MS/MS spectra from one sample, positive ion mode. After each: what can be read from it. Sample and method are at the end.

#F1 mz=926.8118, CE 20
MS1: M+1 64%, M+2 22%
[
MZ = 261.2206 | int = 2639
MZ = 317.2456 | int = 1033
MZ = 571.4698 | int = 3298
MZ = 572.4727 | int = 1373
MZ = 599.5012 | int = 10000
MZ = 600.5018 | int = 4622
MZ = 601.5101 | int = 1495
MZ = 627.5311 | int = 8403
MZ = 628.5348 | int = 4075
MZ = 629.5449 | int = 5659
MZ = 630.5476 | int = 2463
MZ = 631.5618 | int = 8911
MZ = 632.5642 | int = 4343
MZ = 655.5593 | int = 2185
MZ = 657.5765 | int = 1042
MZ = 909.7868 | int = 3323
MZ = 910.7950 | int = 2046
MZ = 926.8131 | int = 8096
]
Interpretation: Composition C59H108NO6+; not identified further. Elutes at 543 s.

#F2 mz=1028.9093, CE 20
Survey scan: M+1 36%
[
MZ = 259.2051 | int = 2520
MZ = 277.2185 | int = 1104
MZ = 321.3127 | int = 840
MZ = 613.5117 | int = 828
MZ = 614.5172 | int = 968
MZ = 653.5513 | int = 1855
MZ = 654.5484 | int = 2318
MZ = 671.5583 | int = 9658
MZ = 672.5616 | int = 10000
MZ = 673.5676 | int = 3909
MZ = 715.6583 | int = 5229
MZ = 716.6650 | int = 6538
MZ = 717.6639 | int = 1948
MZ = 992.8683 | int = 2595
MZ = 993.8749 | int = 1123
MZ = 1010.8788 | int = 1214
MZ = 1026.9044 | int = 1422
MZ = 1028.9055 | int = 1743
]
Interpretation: Formula: undetermined. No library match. Elutes at 546 s.

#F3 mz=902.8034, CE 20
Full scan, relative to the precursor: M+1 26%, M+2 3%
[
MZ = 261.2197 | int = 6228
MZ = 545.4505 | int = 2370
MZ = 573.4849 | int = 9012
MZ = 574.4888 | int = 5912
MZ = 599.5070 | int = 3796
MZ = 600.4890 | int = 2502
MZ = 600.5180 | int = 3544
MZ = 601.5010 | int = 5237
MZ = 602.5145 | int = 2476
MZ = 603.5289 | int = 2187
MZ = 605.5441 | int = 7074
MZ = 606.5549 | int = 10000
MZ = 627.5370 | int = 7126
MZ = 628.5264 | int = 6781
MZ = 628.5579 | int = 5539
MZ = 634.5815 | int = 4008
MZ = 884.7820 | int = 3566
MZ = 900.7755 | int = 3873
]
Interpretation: Composition C57H106NO6+; not identified further. What was isolated is the M+2 isotope of that ion. Elutes at 543 s.

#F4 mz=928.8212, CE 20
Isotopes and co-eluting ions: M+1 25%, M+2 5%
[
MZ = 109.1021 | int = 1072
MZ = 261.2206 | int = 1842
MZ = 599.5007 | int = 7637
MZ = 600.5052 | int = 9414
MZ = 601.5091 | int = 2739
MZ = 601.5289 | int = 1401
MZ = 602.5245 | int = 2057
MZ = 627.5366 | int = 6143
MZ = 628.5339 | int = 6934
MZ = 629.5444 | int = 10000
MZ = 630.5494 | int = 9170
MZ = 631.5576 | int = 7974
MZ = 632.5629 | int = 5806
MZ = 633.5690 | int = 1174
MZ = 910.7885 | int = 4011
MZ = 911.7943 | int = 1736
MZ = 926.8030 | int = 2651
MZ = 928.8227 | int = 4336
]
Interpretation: Ion formula probably C59H108NO6+. What was isolated is the M+2 isotope of that ion. Elutes at 540 s.

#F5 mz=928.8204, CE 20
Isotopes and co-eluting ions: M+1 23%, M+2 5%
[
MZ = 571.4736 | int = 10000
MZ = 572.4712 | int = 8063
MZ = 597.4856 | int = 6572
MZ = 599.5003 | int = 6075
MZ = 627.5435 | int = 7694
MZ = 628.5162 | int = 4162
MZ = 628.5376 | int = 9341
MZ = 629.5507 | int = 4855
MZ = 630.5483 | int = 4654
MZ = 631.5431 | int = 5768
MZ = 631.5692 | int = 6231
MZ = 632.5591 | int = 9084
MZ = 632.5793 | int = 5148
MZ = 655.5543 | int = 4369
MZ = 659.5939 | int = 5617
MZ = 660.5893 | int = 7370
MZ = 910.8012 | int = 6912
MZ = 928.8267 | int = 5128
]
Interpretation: Composition C59H108NO6+; not identified further. What was isolated is the M+2 isotope of that ion. Confidence 0.93. Elutes at 547 s.

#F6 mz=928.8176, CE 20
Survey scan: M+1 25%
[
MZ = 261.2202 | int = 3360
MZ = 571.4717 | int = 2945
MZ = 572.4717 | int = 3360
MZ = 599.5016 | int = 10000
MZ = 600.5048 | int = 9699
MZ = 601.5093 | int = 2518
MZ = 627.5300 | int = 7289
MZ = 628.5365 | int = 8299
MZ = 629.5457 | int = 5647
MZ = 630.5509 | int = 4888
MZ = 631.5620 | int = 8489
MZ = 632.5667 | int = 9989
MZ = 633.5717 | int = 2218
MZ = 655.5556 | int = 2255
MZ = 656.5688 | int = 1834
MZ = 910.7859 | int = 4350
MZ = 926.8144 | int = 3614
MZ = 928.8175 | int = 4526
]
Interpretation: Composition C59H108NO6+; not identified further. What was isolated is the M+2 isotope of that ion. Elutes at 543 s.

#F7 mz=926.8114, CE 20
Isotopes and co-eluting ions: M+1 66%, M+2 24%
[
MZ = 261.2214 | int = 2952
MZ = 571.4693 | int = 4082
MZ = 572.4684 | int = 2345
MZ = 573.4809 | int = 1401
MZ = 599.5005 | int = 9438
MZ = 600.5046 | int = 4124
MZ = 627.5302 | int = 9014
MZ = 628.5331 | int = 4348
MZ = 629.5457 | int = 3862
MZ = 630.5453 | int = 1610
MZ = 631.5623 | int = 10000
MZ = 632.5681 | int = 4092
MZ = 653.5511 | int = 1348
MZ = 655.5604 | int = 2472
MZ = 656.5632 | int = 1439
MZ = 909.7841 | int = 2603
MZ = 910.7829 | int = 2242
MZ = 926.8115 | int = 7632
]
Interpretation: Composition C59H108NO6+; not identified further. A better scan would help confirm this. Elutes at 544 s.

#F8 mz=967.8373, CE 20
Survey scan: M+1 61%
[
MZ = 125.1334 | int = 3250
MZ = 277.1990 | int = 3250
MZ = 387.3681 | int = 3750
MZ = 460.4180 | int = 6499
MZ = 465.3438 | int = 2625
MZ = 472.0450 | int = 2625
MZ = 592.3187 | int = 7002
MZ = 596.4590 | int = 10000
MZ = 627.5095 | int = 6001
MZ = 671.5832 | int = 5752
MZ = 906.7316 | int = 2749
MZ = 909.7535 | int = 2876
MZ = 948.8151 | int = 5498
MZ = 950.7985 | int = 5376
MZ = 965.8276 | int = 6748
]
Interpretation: Composition C61H111N2O6+; not identified further. This ion alone may not settle the call. Elutes at 542 s.

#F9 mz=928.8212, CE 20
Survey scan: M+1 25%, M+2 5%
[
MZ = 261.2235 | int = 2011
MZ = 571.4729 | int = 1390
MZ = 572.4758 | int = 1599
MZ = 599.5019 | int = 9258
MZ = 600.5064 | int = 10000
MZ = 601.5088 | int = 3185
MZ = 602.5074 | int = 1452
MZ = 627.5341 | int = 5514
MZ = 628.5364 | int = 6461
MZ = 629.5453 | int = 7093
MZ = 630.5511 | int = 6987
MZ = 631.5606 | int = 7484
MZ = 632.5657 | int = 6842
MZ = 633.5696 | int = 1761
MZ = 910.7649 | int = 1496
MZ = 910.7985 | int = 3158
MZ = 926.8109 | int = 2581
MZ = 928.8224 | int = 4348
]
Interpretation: Ion formula probably C59H108NO6+. What was isolated is the M+2 isotope of that ion. Elutes at 541 s.

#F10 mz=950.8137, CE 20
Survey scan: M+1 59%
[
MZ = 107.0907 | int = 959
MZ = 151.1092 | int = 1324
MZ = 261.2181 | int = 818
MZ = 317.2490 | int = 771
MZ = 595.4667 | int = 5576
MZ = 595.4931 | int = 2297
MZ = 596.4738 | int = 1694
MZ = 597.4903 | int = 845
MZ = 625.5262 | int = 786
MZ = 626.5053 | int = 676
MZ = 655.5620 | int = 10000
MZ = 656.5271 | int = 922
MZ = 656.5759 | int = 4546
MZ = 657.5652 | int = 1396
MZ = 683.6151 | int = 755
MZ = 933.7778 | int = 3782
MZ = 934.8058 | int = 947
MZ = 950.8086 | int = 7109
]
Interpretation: Formula: undetermined. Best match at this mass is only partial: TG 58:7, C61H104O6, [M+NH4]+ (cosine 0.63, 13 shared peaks). Elutes at 536 s.

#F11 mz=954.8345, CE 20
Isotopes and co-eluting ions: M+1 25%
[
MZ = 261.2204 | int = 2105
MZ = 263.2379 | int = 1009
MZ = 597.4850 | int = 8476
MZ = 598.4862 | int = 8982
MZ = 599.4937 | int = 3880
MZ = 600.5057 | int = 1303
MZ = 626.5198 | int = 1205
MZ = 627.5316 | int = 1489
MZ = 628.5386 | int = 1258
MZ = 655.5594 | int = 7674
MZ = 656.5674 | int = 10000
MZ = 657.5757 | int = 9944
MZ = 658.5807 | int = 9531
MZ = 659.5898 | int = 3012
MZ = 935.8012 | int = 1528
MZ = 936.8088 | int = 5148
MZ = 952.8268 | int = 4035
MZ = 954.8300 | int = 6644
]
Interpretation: Composition C61H110NO6+; not identified further. What was isolated is the M+2 isotope of that ion. Elutes at 546 s.

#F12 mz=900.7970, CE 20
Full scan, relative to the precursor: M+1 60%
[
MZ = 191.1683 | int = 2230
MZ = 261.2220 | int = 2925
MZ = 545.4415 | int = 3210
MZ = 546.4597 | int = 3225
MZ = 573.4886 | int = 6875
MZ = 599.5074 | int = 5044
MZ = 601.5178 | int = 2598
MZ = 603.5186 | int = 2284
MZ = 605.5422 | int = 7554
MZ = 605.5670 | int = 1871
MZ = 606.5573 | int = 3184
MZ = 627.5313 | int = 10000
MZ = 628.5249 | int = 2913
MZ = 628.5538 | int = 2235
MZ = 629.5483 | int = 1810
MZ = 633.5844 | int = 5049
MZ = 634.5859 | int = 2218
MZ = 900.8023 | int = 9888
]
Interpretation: Composition C57H106NO6+; not identified further. A better scan would help confirm this. Elutes at 544 s.

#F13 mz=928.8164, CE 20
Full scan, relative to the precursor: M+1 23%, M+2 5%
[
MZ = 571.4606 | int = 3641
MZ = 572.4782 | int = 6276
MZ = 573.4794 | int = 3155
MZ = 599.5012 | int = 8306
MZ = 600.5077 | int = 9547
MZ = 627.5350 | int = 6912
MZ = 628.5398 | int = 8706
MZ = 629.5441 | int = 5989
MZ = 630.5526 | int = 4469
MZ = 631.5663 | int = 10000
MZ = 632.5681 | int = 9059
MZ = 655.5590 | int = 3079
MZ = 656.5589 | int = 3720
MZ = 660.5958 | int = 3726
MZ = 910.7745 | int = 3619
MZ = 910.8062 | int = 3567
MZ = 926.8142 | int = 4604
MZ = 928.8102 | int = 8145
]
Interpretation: Composition C59H108NO6+; not identified further. Likely class: Glycerolipids. What was isolated is the M+2 isotope of that ion. Confidence 0.94. Elutes at 545 s.

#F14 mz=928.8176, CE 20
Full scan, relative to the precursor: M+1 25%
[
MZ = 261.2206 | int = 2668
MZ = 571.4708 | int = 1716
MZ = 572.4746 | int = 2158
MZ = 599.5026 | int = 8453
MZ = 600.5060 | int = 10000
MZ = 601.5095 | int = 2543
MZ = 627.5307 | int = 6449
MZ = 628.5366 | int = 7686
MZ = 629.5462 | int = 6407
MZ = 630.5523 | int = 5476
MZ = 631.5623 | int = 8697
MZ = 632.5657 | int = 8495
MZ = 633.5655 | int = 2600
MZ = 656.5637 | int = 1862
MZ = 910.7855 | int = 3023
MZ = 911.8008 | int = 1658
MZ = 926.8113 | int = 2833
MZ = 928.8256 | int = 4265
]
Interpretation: Composition C59H108NO6+; not identified further. What was isolated is the M+2 isotope of that ion. Elutes at 542 s.

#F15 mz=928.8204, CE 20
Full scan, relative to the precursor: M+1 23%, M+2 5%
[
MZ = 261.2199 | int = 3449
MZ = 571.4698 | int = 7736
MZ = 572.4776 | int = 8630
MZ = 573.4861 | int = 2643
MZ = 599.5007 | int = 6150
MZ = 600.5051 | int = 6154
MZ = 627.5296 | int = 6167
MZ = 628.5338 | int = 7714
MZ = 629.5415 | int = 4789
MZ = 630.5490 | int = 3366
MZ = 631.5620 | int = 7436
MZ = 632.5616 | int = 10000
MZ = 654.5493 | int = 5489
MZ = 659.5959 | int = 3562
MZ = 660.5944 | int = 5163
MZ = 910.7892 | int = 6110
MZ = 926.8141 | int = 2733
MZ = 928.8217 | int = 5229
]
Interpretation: Composition C59H108NO6+; not identified further. Likely class: Glycerolipids. What was isolated is the M+2 isotope of that ion. Confidence 0.94. Elutes at 546 s.

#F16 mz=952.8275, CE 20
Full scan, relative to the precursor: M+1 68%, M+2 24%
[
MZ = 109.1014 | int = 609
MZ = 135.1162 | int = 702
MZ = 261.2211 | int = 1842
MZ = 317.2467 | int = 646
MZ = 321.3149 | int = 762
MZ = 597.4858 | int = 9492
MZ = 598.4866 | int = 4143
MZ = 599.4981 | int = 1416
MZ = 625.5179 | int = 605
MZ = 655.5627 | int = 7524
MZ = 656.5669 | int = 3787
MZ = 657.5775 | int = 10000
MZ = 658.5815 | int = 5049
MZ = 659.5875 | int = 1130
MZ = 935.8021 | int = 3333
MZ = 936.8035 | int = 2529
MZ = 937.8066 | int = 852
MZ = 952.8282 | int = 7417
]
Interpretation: Composition C61H110NO6+; not identified further. Elutes at 548 s.

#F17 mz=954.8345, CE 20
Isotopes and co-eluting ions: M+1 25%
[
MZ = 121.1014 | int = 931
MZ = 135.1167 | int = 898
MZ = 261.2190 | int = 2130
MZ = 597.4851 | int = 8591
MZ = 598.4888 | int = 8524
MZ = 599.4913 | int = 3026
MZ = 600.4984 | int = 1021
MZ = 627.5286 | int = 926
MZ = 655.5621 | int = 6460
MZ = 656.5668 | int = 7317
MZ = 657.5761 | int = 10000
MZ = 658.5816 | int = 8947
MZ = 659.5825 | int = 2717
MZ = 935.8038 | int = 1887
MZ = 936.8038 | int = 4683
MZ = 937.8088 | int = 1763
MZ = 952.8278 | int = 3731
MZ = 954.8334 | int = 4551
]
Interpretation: Composition C61H110NO6+; not identified further. What was isolated is the M+2 isotope of that ion. Elutes at 547 s.

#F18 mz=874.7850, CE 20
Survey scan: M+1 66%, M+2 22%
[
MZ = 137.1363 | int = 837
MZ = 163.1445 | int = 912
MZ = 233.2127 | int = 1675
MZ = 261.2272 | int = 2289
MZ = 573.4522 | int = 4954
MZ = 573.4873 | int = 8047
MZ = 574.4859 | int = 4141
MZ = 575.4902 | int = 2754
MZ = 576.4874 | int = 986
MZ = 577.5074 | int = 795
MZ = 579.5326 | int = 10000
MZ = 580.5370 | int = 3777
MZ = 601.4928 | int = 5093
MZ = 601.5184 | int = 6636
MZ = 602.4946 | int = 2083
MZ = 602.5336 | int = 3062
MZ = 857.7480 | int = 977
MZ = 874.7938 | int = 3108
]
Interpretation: Composition C55H104NO6+; not identified further. Likely class: Glycerolipids. A better scan would help confirm this. Confidence 0.96. Elutes at 540 s.
Peaks: 233.2127 C16H27N+•; 573.4873 C37H65O4+; 574.4859 C36H64NO4+; 575.4902 C36H65NO4+•; 579.5326 C37H71O4+; 601.5184 C39H69O4+; 602.5336 C35H72NO6+; 874.7938 precursor

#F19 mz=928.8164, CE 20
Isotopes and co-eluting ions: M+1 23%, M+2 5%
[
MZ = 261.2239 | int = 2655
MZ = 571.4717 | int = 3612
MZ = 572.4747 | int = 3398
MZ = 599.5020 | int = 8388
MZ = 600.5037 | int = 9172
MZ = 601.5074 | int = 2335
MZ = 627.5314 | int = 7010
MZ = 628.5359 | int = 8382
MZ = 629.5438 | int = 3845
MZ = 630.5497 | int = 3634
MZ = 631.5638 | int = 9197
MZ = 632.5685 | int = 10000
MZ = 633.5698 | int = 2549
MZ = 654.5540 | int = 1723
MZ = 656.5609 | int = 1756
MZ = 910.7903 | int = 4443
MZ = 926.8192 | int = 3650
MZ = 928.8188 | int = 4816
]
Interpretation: Composition C59H108NO6+; not identified further. What was isolated is the M+2 isotope of that ion. Elutes at 544 s.

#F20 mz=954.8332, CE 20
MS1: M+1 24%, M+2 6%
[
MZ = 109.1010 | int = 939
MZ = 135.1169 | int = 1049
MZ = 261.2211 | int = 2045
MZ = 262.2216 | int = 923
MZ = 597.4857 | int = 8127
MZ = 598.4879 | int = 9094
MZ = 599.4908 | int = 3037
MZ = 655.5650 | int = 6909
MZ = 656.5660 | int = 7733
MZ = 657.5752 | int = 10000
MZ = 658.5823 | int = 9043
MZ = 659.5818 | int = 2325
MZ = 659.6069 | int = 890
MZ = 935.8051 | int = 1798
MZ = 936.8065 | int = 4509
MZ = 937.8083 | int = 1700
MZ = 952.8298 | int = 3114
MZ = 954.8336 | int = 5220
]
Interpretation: Composition C61H110NO6+; not identified further. What was isolated is the M+2 isotope of that ion. Elutes at 548 s.

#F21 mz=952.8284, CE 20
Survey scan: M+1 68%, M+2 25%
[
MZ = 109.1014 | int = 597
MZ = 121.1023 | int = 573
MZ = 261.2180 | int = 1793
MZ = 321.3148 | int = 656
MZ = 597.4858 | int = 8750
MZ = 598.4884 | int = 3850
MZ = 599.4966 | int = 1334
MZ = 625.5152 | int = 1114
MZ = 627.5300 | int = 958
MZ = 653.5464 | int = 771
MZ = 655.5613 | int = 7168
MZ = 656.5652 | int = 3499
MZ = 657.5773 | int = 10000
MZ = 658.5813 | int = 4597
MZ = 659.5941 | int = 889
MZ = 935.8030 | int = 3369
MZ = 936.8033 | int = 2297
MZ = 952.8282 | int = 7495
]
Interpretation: Composition C61H110NO6+; not identified further. A better scan would help confirm this. Elutes at 547 s.

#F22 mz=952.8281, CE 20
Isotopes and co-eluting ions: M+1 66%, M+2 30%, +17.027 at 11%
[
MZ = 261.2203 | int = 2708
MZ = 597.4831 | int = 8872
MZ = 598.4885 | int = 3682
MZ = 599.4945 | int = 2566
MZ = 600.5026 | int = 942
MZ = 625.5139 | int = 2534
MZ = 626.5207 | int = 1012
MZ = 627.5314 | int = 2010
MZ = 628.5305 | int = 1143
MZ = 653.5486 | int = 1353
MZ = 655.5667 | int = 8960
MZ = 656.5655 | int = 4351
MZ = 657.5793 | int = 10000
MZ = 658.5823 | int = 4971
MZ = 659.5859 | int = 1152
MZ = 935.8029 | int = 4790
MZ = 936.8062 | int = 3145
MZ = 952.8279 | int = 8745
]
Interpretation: Composition C61H110NO6+; not identified further. Likely class: Glycerolipids. A better scan would help confirm this. Confidence 0.93. Elutes at 545 s.
Peaks: 261.2203 C18H29O+; 628.5305 C40H70NO4+; 653.5486 C43H73O4+; 655.5667 C43H75O4+; 657.5793 C43H77O4+; 935.8029 C61H107O6+ (loss of NH3); 936.8062 C60H106NO6+ (loss of CH4); 952.8279 precursor

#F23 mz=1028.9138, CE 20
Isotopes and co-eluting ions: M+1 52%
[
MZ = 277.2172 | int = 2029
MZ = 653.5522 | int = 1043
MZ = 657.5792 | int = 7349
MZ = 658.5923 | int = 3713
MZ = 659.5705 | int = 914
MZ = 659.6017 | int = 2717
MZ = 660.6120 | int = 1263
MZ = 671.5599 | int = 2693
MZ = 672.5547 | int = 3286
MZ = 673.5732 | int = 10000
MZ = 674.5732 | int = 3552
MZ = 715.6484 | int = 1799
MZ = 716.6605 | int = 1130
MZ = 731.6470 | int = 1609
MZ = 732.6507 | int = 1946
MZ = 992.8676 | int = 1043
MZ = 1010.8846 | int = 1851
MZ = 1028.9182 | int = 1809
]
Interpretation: Formula: undetermined. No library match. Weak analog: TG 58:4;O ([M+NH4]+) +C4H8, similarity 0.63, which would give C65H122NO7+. Elutes at 543 s.

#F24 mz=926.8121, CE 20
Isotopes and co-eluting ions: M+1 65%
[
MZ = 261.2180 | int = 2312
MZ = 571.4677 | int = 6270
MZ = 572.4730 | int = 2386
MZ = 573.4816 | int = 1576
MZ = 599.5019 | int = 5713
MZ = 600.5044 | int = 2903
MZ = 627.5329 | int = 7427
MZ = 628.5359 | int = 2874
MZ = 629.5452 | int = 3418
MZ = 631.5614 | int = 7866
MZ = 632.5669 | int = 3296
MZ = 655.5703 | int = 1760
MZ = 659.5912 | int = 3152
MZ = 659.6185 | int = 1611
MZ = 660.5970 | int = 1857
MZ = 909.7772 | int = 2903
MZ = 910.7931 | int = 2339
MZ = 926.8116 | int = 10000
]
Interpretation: Composition C59H108NO6+; not identified further. A better scan would help confirm this. Elutes at 546 s.

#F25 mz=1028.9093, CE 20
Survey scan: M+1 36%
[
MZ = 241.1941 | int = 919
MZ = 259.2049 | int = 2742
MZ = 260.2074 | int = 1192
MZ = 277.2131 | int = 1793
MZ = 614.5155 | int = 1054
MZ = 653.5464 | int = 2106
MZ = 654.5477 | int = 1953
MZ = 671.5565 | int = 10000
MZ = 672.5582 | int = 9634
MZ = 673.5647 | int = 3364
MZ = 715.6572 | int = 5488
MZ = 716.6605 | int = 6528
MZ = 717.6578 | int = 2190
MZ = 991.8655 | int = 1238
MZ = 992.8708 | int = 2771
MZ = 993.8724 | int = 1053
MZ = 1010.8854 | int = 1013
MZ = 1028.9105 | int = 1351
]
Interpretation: Formula: undetermined. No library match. Elutes at 547 s.

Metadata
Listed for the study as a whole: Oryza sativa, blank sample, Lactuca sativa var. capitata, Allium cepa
Mass spectrometer: Waters Xevo G2 Q-Tof
This injection: organism: Brassica napus; tissue: seed
Project: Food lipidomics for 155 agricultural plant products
